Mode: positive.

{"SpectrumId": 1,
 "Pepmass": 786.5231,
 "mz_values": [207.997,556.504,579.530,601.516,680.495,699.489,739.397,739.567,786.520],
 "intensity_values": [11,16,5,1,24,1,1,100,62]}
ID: Tentative composition C40H78NNaO10P+. Another ion of the same compound would help confirm this. RT = 6.3 min

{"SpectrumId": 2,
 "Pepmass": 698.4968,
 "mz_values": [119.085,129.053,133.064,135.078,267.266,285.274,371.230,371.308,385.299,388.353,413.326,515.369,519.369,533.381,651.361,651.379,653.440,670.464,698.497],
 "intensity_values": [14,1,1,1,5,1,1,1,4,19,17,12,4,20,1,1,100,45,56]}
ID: Mass differences fit C2H4 to 670.464, C2H7N to 653.440. Formula candidates: C42H68NO7+ (89% of fragment height). RT = 5.5 min

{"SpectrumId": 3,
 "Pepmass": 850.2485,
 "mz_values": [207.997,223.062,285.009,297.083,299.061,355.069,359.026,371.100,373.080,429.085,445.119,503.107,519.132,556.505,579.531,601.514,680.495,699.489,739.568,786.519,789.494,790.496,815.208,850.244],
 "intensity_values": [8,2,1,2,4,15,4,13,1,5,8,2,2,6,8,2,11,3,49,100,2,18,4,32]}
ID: Reads as siloxane background ion. A better scan would help confirm this. (p = 0.93). RT = 6.3 min

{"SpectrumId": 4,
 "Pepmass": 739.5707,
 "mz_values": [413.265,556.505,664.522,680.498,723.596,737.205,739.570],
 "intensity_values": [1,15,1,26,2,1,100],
 "assignment": ["","","","C37H72NNaO6P+","","","C40H81N2NaO6P+ (precursor)"]}
ID: Ion C40H81N2NaO6P+, likely [M+Na]+ of C40H81N2O6P; structure open. Likely class: Sphingolipids. (p = 0.89). RT = 6.5 min

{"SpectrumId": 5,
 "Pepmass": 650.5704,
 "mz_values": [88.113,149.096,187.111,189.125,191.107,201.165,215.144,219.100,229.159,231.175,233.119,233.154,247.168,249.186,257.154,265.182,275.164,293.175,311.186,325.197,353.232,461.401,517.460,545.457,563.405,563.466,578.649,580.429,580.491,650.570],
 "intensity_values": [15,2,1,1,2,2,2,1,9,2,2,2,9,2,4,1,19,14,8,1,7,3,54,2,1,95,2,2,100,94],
 "assignment": ["C5H14N+","","","","","","","","C16H21O+","","","","C16H23O2+","","C17H21O2+","","C17H23O3+","C17H25O4+","C17H27O5+","","C20H33O5+","","C34H61O3+","","","C35H63O5+","","","C35H66NO5+","C40H76NO5+ (precursor)"]}
ID: Tentative composition C40H76NO5+. (p = 0.51). RT = 6.9 min

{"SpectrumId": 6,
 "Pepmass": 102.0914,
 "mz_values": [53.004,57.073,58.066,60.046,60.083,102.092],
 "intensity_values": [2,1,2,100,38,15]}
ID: Tentative composition C5H12NO+. Some main peaks are unassigned, so the spectrum may be mixed. RT = 5.8 min

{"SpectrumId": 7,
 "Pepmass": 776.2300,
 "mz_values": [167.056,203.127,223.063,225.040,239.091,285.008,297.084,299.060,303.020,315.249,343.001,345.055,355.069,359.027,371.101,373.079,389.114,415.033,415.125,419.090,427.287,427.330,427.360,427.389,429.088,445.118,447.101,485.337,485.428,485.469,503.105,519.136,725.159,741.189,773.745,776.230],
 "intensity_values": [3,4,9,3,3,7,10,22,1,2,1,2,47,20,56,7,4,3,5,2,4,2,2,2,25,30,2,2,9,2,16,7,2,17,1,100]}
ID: Reads as siloxane background ion. (p = 0.95). RT = 5.6 min

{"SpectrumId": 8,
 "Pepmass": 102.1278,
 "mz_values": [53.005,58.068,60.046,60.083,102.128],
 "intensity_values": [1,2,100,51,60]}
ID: Tentative composition C6H16N+. Some main peaks are unassigned, so the spectrum may be mixed. RT = 6.8 min

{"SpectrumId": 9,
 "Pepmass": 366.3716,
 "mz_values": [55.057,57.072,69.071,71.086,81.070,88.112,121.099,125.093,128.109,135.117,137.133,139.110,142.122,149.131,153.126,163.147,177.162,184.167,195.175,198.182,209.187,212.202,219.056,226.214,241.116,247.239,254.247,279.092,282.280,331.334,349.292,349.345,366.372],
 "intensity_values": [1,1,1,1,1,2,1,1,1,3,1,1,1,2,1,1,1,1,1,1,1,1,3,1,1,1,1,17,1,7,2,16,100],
 "assignment": ["","","C5H9+","","","C5H14N+","","","","C10H15+","","C9H15O+","C8H16NO+","C11H17+","C10H17O+","C12H19+","","","","","","C13H26NO+","","","","","C16H32NO+","","","C24H43+","","C24H45O+","C24H48NO+ (precursor)"]}
ID: The ion is C24H48NO+. A better scan would help confirm this. (p = 0.98). RT = 5.4 min

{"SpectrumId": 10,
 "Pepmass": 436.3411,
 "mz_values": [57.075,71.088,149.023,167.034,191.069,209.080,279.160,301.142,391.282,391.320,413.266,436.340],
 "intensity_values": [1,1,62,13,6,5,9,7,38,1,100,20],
 "assignment": ["","","C8H5O3+","C8H7O4+","C11H11O3+","C11H13O4+","C16H23O4+","","C24H39O4+","","","C26H46NO4+ (precursor)"]}
ID: Ion C26H46NO4+, likely [M+NH4]+ of C26H42O4; structure open. Likely class: Benzene and substituted derivatives. A better scan would help confirm this. (p = 0.88). RT = 6.5 min

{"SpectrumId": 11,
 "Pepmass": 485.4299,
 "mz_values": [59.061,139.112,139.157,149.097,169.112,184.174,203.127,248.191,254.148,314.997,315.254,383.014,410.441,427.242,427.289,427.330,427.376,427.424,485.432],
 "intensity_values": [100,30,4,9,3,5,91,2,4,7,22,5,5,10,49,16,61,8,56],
 "assignment": ["C2H7N2+","C9H15O+","","C10H13O+","","","C10H19O4+","","","","C18H35O4+","","","","","","C26H51O4+","C26H55N2O2+","C28H57N2O4+ (precursor)"]}
ID: Tentative composition C28H57N2O4+. Another ion of the same compound would help confirm this. (p = 0.68). RT = 5.6 min

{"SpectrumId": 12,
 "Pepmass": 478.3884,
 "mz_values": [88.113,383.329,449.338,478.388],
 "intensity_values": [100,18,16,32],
 "assignment": ["C5H14N+","C27H43O+","","C29H52NO4+ (precursor)"]}
ID: Tentative composition C29H52NO4+. (p = 0.65). RT = 6.8 min

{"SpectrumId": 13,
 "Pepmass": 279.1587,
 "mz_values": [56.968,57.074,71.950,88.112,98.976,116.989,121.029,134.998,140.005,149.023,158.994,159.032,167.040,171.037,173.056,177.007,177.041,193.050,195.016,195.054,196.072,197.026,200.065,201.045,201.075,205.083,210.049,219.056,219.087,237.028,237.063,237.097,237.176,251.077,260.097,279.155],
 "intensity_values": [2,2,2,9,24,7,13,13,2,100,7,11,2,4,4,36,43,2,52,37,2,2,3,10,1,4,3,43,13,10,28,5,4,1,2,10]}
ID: Ion C16H23O4+, likely [M+H]+ of C16H22O4; structure open. Some main peaks are unassigned, so the spectrum may be mixed. RT = 6.9 min

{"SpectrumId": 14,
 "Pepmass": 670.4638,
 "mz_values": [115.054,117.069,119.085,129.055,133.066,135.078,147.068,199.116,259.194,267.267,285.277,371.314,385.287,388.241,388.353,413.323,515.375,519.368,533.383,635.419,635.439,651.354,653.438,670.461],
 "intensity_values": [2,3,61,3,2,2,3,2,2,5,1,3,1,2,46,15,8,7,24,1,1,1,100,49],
 "assignment": ["","","C9H11+","","","","","","","C18H35O+","","","","","","C24H45O5+","C32H51O5+","C31H51O6+","C32H53O6+","","","","C40H61O7+","C40H64NO7+ (precursor)"]}
ID: Ion C40H64NO7+, likely [M+NH4]+ of C40H60O7; structure open. (p = 0.76). RT = 5.5 min.
Chance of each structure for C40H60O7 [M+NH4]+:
- 0.30 CCCCCCCCCCCCCCCCCC(=O)OCC(O)C1OC(c2ccc(C)cc2)OC2COC(c3ccc(C)cc3)OC21
- 0.03 CCCCCCCCCCCCCCCCCC(=O)OCC(O)C1OC(c2ccc(C)c(C)c2)OC2COC(c3ccccc3)OC21 (in silico)
- 0.03 CCCCCCCCCCCCCCCC(=O)OCC(O)C1OC(c2ccc(CC)cc2)OC2COC(c3ccc(CC)cc3)OC21 (in silico)
- 0.64 other

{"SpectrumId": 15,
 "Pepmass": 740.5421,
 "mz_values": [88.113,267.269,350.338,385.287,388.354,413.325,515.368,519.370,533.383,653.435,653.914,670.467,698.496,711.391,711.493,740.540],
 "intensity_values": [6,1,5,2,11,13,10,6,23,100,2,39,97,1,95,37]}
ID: Mass differences fit C3H6 to 698.496. By mass alone: 88.113 C5H14N+. RT = 5.5 min

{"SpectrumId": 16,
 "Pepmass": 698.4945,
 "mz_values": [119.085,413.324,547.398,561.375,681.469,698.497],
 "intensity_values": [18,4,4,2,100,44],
 "assignment": ["C9H11+","","","","C42H65O7+","C42H68NO7+ (precursor)"]}
ID: Tentative composition C42H68NO7+. (p = 0.58). RT = 6.1 min.
Chance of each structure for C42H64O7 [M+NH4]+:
- 0.14 CCCCCCCCCCCCCCCCCC(=O)OCC(O)C1OC(c2ccc(C)c(C)c2)OC2COC(c3ccc(C)c(C)c3)OC21
- 0.86 other

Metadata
Run type: pooled QC
Study: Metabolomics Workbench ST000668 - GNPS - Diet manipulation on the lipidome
